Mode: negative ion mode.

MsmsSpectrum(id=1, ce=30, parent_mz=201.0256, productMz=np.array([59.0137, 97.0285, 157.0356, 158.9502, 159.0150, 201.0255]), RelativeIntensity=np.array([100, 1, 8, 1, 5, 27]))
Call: Formula candidates: C5H5N4O5- 0.19. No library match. Eluted at 21.8 min.

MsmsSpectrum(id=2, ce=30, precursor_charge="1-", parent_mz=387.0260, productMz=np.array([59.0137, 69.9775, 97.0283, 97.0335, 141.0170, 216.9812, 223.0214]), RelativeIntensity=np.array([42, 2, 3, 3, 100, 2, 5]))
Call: Probably not a sample metabolite as such: salt cluster ion, C10H15O10Na4-. Estimated probability 0.86. Eluted at 21.8 min.

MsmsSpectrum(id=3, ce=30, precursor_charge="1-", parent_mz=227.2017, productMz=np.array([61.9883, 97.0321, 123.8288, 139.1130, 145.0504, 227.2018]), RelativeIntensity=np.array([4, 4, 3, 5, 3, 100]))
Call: Best ion formula, uncertain: C14H27O2-. Eluted at 21.8 min.

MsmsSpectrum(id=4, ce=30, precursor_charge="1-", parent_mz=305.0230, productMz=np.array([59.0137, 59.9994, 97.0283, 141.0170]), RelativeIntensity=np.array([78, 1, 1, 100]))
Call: Probably not a sample metabolite as such: salt cluster ion, C8H12O8Na3-. Estimated probability 0.96. Eluted at 21.9 min.

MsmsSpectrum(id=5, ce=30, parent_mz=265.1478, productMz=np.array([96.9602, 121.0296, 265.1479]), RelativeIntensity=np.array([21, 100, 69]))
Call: Best ion formula, uncertain: C12H25O4S-. The spectrum may be mixed. Eluted at 21.9 min.

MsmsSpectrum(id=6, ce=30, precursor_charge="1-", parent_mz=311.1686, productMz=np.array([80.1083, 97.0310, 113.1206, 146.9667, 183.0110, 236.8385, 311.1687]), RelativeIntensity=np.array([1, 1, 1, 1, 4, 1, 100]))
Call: Composition C17H27O3S-; not identified further. A better scan would help confirm this. Eluted at 21.9 min.

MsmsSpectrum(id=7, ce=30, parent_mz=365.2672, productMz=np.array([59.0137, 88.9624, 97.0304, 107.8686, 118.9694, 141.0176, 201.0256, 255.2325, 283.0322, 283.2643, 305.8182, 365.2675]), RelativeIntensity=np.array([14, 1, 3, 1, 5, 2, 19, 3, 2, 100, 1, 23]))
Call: Low-mass fragments fit 59.0137 C2H3O2-. Formula candidates: C20H36F3O2- 0.17. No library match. Eluted at 22.0 min.

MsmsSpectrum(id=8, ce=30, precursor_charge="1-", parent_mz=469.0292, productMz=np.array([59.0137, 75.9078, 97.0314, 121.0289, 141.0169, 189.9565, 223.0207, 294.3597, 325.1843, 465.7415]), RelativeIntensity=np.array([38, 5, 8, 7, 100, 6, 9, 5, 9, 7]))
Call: Probably not a sample metabolite as such: salt cluster ion, C12H18O12Na5-. Estimated probability 0.92. Eluted at 22.0 min.

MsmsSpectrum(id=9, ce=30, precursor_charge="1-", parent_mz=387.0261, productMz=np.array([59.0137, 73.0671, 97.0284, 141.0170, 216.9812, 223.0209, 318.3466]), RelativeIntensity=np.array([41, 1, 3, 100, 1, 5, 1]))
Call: Probably not a sample metabolite as such: salt cluster ion, C10H15O10Na4-. Estimated probability 0.86. Eluted at 22.0 min.

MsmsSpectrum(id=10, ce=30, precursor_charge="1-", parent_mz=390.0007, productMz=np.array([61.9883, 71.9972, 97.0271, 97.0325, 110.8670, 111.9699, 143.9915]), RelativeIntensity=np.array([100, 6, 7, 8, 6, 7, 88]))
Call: Probably not a sample metabolite as such: salt cluster ion, C8H12NO11Na4-. Estimated probability 0.97. Eluted at 22.0 min.

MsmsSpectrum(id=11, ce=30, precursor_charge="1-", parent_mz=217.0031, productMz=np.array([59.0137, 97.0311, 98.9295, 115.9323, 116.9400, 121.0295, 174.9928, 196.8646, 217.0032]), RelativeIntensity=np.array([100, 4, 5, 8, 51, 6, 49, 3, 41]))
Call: Mass differences fit C2H2O to 174.9928. Low-mass fragments fit 59.0137 C2H3O2-. Formula: undetermined. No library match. Eluted at 22.0 min.

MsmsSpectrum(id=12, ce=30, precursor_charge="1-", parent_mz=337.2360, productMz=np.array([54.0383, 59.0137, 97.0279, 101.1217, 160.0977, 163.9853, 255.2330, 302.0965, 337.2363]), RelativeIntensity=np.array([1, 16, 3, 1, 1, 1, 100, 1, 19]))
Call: Low-mass fragments fit 59.0137 C2H3O2-. Formula: undetermined. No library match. Eluted at 22.0 min.

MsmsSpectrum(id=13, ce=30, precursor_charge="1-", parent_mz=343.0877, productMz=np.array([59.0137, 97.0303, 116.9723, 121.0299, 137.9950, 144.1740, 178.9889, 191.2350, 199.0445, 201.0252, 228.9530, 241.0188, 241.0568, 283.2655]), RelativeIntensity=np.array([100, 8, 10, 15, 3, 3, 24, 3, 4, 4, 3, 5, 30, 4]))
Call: Low-mass fragments fit 97.0303 C5H5O2-, 59.0137 C2H3O2-. Formula: undetermined. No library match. Eluted at 22.1 min.

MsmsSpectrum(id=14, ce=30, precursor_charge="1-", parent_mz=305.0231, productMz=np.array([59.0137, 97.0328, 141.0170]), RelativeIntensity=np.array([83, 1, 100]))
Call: Probably not a sample metabolite as such: salt cluster ion, C8H12O8Na3-. Estimated probability 0.96. Eluted at 22.1 min.

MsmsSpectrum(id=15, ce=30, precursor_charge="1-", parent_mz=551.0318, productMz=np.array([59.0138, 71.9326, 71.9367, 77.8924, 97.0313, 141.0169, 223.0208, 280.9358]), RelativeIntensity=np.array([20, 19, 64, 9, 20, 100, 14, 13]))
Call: Probably not a sample metabolite as such: salt cluster ion, C14H21O14Na6-. A better scan would help confirm this. Estimated probability 0.92. Eluted at 22.1 min.

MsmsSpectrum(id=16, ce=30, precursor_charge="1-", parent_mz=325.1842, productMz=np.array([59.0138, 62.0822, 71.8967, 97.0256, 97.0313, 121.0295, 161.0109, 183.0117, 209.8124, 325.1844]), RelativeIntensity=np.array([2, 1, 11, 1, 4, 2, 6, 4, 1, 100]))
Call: Composition C18H29O3S-; not identified further. A better scan would help confirm this. Eluted at 22.1 min.

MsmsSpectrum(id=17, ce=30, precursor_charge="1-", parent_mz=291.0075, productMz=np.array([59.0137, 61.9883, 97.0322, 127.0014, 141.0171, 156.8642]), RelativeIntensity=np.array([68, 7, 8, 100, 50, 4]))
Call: Low-mass fragments fit 59.0137 C2H3O2-. Formula candidates: C10H6F3N2O3S- 0.61. Top candidate: [M-H]- of C10H7F3N2O3S. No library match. Eluted at 22.1 min.

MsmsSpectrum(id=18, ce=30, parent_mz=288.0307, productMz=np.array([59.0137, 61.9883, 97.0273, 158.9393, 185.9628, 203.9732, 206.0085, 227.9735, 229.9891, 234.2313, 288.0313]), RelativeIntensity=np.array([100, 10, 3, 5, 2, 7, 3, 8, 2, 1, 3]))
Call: Low-mass fragments fit 59.0137 C2H3O2-. Formula candidates: C9H10N3O6S- 0.62. Top candidate: [M-H]- of C9H11N3O6S. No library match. The spectrum may be mixed. Eluted at 22.1 min.

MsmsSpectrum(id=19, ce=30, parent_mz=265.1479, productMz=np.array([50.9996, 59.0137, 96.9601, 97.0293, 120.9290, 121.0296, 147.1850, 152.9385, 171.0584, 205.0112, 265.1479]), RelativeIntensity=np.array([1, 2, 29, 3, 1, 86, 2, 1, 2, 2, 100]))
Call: Composition C12H25O4S-; not identified further. Eluted at 22.1 min.

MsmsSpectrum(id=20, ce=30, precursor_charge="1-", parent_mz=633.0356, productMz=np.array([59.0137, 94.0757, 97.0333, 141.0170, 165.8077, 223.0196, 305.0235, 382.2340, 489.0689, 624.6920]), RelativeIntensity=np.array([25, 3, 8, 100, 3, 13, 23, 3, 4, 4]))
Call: Probably not a sample metabolite as such: salt cluster ion, C16H24O16Na7-. Estimated probability 0.83. Eluted at 22.1 min.

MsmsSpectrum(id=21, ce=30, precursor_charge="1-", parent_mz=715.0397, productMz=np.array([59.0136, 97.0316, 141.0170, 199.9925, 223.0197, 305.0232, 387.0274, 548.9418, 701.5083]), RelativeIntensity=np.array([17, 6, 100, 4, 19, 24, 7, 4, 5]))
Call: Probably not a sample metabolite as such: salt cluster ion, C18H27O18Na8-. Estimated probability 0.56. Eluted at 22.1 min.

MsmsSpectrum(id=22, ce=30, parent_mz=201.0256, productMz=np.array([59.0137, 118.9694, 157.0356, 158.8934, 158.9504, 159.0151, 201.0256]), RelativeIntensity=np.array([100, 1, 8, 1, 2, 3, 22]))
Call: Formula candidates: C5H5N4O5- 0.25. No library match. Eluted at 22.2 min.

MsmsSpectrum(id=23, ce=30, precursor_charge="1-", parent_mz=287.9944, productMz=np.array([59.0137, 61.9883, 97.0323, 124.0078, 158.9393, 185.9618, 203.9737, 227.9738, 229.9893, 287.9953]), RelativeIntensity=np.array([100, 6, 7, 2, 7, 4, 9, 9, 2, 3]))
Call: Low-mass fragments fit 59.0137 C2H3O2-. Formula candidates: C6H11NO8PS- 0.27. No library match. Eluted at 22.2 min.

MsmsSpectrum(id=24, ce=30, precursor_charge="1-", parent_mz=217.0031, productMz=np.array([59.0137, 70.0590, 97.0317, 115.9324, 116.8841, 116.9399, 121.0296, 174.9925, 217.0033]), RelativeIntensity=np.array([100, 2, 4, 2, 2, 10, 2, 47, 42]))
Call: Mass differences fit C2H2O to 174.9925. Low-mass fragments fit 59.0137 C2H3O2-. Formula: undetermined. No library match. Eluted at 22.2 min.

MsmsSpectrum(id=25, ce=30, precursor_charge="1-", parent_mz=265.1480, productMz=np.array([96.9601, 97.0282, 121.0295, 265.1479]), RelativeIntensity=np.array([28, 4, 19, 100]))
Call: Likely Dodecyl sulfate, CCCCCCCCCCCCOS(=O)(=O)O or a close isomer (C12H26O4S, [M-H]-). Likely class: Organic sulfuric acids and derivatives. Estimated probability 0.73. Eluted at 22.3 min.
Fragment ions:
- m/z 96.9601 HO4S-
- m/z 265.1479 C12H25O4S- precursor
Candidates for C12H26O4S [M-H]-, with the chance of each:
- Dodecyl sulfate, CCCCCCCCCCCCOS(=O)(=O)O, p=0.73
- other, p=0.27

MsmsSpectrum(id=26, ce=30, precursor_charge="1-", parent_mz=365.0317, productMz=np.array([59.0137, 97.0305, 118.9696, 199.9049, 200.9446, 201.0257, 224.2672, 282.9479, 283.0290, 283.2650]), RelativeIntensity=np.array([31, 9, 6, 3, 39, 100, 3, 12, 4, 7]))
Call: Low-mass fragments fit 97.0305 C5H5O2-, 59.0137 C2H3O2-. Formula: undetermined. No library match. Eluted at 22.3 min.

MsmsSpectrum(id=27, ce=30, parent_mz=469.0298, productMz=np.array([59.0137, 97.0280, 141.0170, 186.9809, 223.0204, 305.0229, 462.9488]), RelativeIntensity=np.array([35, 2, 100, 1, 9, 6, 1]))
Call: Probably not a sample metabolite as such: salt cluster ion, C12H18O12Na5-. Estimated probability 0.92. Eluted at 22.4 min.

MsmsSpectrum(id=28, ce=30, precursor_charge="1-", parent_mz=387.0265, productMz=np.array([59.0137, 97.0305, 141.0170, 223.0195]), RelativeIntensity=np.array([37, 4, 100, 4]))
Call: Probably not a sample metabolite as such: salt cluster ion, C10H15O10Na4-. Estimated probability 0.86. Eluted at 22.4 min.

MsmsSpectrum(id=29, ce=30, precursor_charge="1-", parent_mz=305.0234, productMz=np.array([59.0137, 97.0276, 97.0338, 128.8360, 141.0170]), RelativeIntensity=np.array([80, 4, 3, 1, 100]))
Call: Probably not a sample metabolite as such: salt cluster ion, C8H12O8Na3-. Estimated probability 0.96. Eluted at 22.4 min.

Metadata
Sample origin: Mus musculus
Acquired on: Thermo Q Exactive Plus Orbitrap
Sample: time: 48 hours after transfection; material: Neuro2A cells; method: negative ionization, reversed phase lipidomics; strain: N2A Piezo1 knockout cell line; chromatography: Reversed phase; Agilent InfinityLab Poroshell 120 EC-C18 (100 x 3mm,2.7um)
Dataset: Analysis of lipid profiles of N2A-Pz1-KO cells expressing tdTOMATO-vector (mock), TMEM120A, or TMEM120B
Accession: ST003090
